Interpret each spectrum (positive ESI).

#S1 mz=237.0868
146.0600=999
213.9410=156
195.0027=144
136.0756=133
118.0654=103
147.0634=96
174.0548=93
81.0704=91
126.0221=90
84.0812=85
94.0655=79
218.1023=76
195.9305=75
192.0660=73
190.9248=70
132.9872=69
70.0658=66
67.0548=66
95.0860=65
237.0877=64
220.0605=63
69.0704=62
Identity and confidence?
[M+H]+ of C11H12N2O4; best candidate, uncertain: Formylkynurenine, NC(CC(=O)c1ccccc1NC=O)C(=O)O. (p = 0.53). It comes off at 0.4 min.
Peak assignments: m/z 67.0548 C5H7+ (C6H6N2O4 lost); m/z 69.0704 C5H9+ (C6H4N2O4 lost); m/z 70.0658 C4H8N+ (C7H5NO4 lost); m/z 81.0704 C6H9+ (C5H4N2O4 lost); m/z 84.0812 C5H10N+ (C6H3NO4 lost); m/z 94.0655 C6H8N+ (C5H5NO4 lost); m/z 95.0860 C7H11+ (C4H2N2O4 lost); m/z 118.0654 C8H8N+ (C3H5NO4 lost); m/z 136.0756 C8H10NO+ (C3H3NO3 lost); m/z 146.0600 C9H8NO+ (C2H5NO3 lost); m/z 174.0548 C10H8NO2+ (CH5NO2 lost); m/z 192.0660 C10H10NO3+ (CH3NO lost); m/z 220.0605 C11H10NO4+ (NH3 lost); m/z 237.0877 C11H13N2O4+ (precursor)
Chance of each structure for C11H12N2O4 [M+H]+: Formylkynurenine, NC(CC(=O)c1ccccc1NC=O)C(=O)O (53%); other (47%)

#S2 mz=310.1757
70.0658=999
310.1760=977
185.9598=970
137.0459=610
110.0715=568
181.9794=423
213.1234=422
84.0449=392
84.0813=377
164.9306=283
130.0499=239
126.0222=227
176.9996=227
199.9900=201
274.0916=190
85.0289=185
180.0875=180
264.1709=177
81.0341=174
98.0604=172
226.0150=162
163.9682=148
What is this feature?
Tentatively Pro-Pro-Pro, O=C(O)C1CCCN1C(=O)C1CCCN1C(=O)C1CCCN1 or a related isomer (C15H23N3O4, [M+H]+). (p = 0.55). It comes off at 0.4 min.
Peak assignments: m/z 70.0658 C4H8N+; m/z 81.0341 C5H5O+; m/z 84.0449 C4H6NO+; m/z 84.0813 C5H10N+; m/z 85.0289 C4H5O2+; m/z 98.0604 C5H8NO+; m/z 110.0715 C5H8N3+; m/z 130.0499 C5H8NO3+ (C10H16N2O lost); m/z 213.1234 C10H17N2O3+ (C5H7NO lost); m/z 264.1709 C14H22N3O2+ (CH2O2 lost); m/z 310.1760 C15H24N3O4+ (precursor)
Chance of each structure for C15H23N3O4 [M+H]+: Pro-Pro-Pro, O=C(O)C1CCCN1C(=O)C1CCCN1C(=O)C1CCCN1 (55%); other (45%)

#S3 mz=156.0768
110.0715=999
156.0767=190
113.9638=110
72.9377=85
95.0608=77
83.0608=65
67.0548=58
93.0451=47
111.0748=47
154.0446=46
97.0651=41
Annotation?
[M+H]+ of C6H9N3O2, probably histidine, NC(Cc1c[nH]cn1)C(=O)O. Likely class: Carboxylic acids and derivatives. (p = 0.86). It comes off at 0.4 min.
Peak assignments: m/z 67.0548 C5H7+ (CH3N3O2 lost); m/z 83.0608 C4H7N2+ from *Cc1c[nH]cn1; m/z 93.0451 C5H5N2+ (CH5NO2 lost); m/z 95.0608 C5H7N2+ (CH3NO2 lost); m/z 110.0715 C5H8N3+ histidine immonium; m/z 156.0767 C6H10N3O2+ (precursor)
Chance of each structure for C6H9N3O2 [M+H]+: histidine, NC(Cc1c[nH]cn1)C(=O)O (86%); other (14%)

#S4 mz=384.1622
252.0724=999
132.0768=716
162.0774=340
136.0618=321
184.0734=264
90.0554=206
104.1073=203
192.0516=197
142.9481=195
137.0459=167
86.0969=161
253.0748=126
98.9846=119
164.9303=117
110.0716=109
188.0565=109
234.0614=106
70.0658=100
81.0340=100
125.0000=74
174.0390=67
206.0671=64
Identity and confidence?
Low-mass fragments fit 110.0716 C5H8N3+, 104.1073 C5H14NO+, 90.0554 C3H8NO2+, 86.0969 C5H12N+, 81.0340 C5H5O+, 70.0658 C4H8N+. Possible markers: 104.1073 (choline). It comes off at 0.4 min.

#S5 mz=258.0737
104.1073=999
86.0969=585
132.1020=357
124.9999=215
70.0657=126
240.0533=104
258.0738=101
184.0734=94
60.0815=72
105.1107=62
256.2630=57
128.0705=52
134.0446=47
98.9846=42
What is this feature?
[M+K]+ of C9H17NO5; best candidate, uncertain: pantothenic acid, CC(C)(CO)C(O)C(=O)NCCC(=O)O. This ion alone may not settle the call. (p = 0.60). It comes off at 0.4 min.
Peak assignments: m/z 60.0815 C3H10N+ (C6H7KO5 lost); m/z 70.0657 C4H8N+ (C5H9KO5 lost); m/z 86.0969 C5H12N+ (C4H5KO5 lost); m/z 98.9846 C2H4KO2+ (C7H13NO3 lost); m/z 104.1073 C5H14NO+ (C4H3KO4 lost); m/z 124.9999 C4H6KO2+ (C5H11NO3 lost); m/z 128.0705 C6H10NO2+ (C3H7KO3 lost); m/z 132.1020 C6H14NO2+ (C3H3KO3 lost); m/z 134.0446 C4H8NO4+ (C5H9KO lost); m/z 184.0734 C7H15KNO2+ (C2H2O3 lost); m/z 258.0738 C9H17KNO5+ (precursor)

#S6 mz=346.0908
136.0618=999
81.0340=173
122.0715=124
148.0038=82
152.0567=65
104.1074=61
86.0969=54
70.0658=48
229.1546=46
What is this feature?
Best ion formula, uncertain: C11H17N5O6P+. (p = 0.68). It comes off at 0.5 min.
Peak assignments: m/z 70.0658 C4H8N+; m/z 81.0340 C5H5O+; m/z 86.0969 C5H12N+; m/z 104.1074 C5H14NO+; m/z 122.0715 C6H8N3+
Chance of each structure for C11H16N5O6P [M+H]+: COP(=O)(O)OCC1OC(n2cnc3c(N)ncnc32)CC1O (15%); other (85%)

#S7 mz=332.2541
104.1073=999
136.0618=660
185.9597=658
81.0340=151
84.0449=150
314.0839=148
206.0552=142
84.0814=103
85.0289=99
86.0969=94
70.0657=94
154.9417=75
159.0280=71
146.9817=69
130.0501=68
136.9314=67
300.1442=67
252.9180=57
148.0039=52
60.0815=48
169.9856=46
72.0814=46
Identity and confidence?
Low-mass fragments fit 130.0501 C5H8NO3+, 104.1073 C5H14NO+, 86.0969 C5H12N+, 85.0289 C4H5O2+, 84.0814 C5H10N+, 84.0449 C4H6NO+, 81.0340 C5H5O+, 70.0657 C4H8N+. Possible markers: 104.1073 (choline). It comes off at 0.5 min.

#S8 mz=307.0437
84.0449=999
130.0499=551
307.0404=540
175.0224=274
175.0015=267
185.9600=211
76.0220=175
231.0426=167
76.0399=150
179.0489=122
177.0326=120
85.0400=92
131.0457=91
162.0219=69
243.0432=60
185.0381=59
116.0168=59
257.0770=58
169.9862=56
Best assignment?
Mass differences fit C5H8O4 to 175.0015. Low-mass fragments fit 130.0499 C5H8NO3+, 85.0400 C3H5N2O+, 84.0449 C4H6NO+, 76.0399 C2H6NO2+. Possible markers: 84.0449 (glutamate or glutamine fragment). Tentative formulas, best first: C8H12N4O7P+ (score 0.25, explains 74%). It comes off at 0.5 min.

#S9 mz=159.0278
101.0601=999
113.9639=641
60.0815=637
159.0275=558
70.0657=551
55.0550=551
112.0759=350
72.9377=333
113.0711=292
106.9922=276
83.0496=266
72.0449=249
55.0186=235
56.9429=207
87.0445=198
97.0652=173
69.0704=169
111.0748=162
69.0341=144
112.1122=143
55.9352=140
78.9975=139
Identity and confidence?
Low-mass fragments fit 87.0445 C4H7O2+, 83.0496 C5H7O+, 69.0341 C4H5O+, 55.0550 C4H7+, 55.0186 C3H3O+. It comes off at 0.5 min.

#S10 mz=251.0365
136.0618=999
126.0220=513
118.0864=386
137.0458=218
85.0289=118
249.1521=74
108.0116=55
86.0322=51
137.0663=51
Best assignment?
[2M+H]+ of C2H7NO3S, probably Taurine, NCCS(=O)(=O)O. This ion alone may not settle the call. (p = 0.74). It comes off at 0.5 min.
Peak assignments: m/z 85.0289 C4H5O2+ (H10N2O4S2 lost); m/z 108.0116 C2H6NO2S+ (C2H9NO4S lost); m/z 126.0220 C2H8NO3S+ (C2H7NO3S lost); m/z 136.0618 C4H10NO4+ (H5NO2S2 lost); m/z 137.0458 C4H9O5+ (H6N2OS2 lost)

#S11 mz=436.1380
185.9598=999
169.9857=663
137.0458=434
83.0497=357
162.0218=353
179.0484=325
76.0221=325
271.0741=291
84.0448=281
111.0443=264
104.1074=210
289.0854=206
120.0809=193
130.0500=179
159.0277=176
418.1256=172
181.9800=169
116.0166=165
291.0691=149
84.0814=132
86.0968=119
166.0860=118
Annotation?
Best ion formula, uncertain: C16H26N3O9S+. (p = 0.68). It comes off at 0.5 min.
Peak assignments: m/z 76.0221 C2H6NS+; m/z 83.0497 C5H7O+; m/z 84.0448 C4H6NO+; m/z 84.0814 C5H10N+; m/z 86.0968 C5H12N+; m/z 104.1074 C5H14NO+; m/z 111.0443 C6H7O2+; m/z 116.0166 C4H6NOS+; m/z 120.0809 C8H10N+; m/z 130.0500 C5H8NO3+; m/z 137.0458 C4H9O5+; m/z 166.0860 C9H12NO2+; m/z 271.0741 C11H15N2O4S+ (C5H11NO5 lost); m/z 289.0854 C11H17N2O5S+ (C5H9NO4 lost); m/z 291.0691 C15H15O4S+ (CH11N3O5 lost)

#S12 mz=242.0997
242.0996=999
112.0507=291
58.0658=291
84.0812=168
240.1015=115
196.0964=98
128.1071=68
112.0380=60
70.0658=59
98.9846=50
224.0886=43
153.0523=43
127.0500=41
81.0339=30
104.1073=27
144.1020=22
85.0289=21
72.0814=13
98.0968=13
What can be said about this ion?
[M+Na]+ of C9H17NO5; best candidate, uncertain: pantothenic acid, CC(C)(CO)C(O)C(=O)NCCC(=O)O. (p = 0.62). It comes off at 0.5 min.
Peak assignments: m/z 58.0658 C3H8N+ (C6H9NaO5 lost); m/z 70.0658 C4H8N+ (C5H9NaO5 lost); m/z 72.0814 C4H10N+ (C5H7NaO5 lost); m/z 81.0339 C5H5O+ (C4H12NNaO4 lost); m/z 84.0812 C5H10N+ (C4H7NaO5 lost); m/z 85.0289 C4H5O2+ (C5H12NNaO3 lost); m/z 98.0968 C6H12N+ (C3H5NaO5 lost); m/z 104.1073 C5H14NO+ (C4H3NaO4 lost); m/z 112.0380 C3H7NNaO2+ (C6H10O3 lost); m/z 128.1071 C7H14NO+ (C2H3NaO4 lost); m/z 144.1020 C7H14NO2+ (C2H3NaO3 lost); m/z 153.0523 C6H10NaO3+ (C3H7NO2 lost); m/z 242.0996 C9H17NNaO5+ (precursor)
Chance of each structure for C9H17NO5 [M+Na]+: pantothenic acid, CC(C)(CO)C(O)C(=O)NCCC(=O)O (62%); other (38%)

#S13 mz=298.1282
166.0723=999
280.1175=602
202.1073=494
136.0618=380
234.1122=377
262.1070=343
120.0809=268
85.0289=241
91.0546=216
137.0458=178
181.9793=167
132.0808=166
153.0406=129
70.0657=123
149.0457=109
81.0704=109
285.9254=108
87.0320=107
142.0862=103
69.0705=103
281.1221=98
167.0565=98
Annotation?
C14H20NO6+; most likely C14H19NO6 as [M+H]+. No structure assigned. A better scan would help confirm this. (p = 0.90). It comes off at 0.5 min.
Peak assignments: m/z 69.0705 C5H9+; m/z 70.0657 C4H8N+; m/z 81.0704 C6H9+; m/z 85.0289 C4H5O2+; m/z 91.0546 C7H7+; m/z 120.0809 C8H10N+ (C6H10O6 lost); m/z 132.0808 C9H10N+ (C5H10O6 lost); m/z 136.0618 C4H10NO4+ (C10H10O2 lost); m/z 137.0458 C4H9O5+ (C10H11NO lost); m/z 142.0862 C7H12NO2+ (C7H8O4 lost); m/z 149.0457 C5H9O5+ (C9H11NO lost); m/z 153.0406 C4H9O6+ (C10H11N lost); m/z 166.0723 C5H12NO5+ (C9H8O lost); m/z 202.1073 C9H16NO4+ (C5H4O2 lost); m/z 234.1122 C13H16NO3+ (CH2O2 + H2O lost); m/z 262.1070 C14H16NO4+ (2 H2O lost); m/z 280.1175 C14H18NO5+ (H2O lost)
Chance of each structure for C14H19NO6 [M+H]+: O=C(O)C(Cc1ccccc1)NCC(=O)C(O)C(O)CO (16%); O=C(O)C(Cc1ccccc1)NCC1(O)OCC(O)C1O (12%); other (72%)

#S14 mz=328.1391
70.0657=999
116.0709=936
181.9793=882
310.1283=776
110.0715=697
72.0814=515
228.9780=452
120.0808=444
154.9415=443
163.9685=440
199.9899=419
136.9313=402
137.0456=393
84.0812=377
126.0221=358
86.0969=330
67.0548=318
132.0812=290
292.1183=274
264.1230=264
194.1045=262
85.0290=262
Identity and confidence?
Best ion formula, uncertain: C15H22NO7+. (p = 0.67). It comes off at 0.5 min.
Peak assignments: m/z 67.0548 C5H7+; m/z 70.0657 C4H8N+; m/z 72.0814 C4H10N+; m/z 84.0812 C5H10N+; m/z 85.0290 C4H5O2+; m/z 86.0969 C5H12N+; m/z 116.0709 C5H10NO2+; m/z 120.0808 C8H10N+; m/z 132.0812 C9H10N+ (C6H12O7 lost); m/z 137.0456 C4H9O5+ (C11H13NO2 lost); m/z 264.1230 C14H18NO4+ (CH2O2 + H2O lost); m/z 292.1183 C15H18NO5+ (2 H2O lost); m/z 310.1283 C15H20NO6+ (H2O lost)

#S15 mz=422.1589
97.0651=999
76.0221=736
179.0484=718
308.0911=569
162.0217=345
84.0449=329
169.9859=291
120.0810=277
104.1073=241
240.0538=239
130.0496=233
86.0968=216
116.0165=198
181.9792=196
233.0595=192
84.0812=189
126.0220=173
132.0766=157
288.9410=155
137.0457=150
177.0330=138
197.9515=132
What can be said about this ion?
C16H28N3O8S+; most likely C16H27N3O8S as [M+H]+. No structure assigned. Likely class: Carboxylic acids and derivatives. (p = 0.83). It comes off at 0.5 min.
Peak assignments: m/z 76.0221 C2H6NS+; m/z 84.0449 C4H6NO+; m/z 84.0812 C5H10N+; m/z 86.0968 C5H12N+; m/z 97.0651 C6H9O+; m/z 104.1073 C5H14NO+; m/z 116.0165 C4H6NOS+; m/z 120.0810 C8H10N+; m/z 126.0220 C2H8NO3S+; m/z 130.0496 C5H8NO3+; m/z 132.0766 C4H10N3O2+; m/z 137.0457 C4H9O5+; m/z 177.0330 C5H9N2O3S+; m/z 233.0595 C8H13N2O4S+ (C8H15NO4 lost); m/z 240.0538 C7H14NO6S+ (C9H14N2O2 lost); m/z 308.0911 C10H18N3O6S+ (C6H10O2 lost)
Chance of each structure for C16H27N3O8S [M+H]+: CCC(O)C(CC=O)SCC(NC(=O)CCC(N)C(=O)O)C(=O)NCC(=O)O (in silico) (13%); other (87%)

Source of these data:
Species: Mus musculus
Mass spectrometer: Q Exactive
Material: heart slices
Method: C8 column, positive mode, Q Exactive
Extract: aqueous only, no organic extraction
Latitude and longitude as deposited: 35.19 N, 97.44 W
Data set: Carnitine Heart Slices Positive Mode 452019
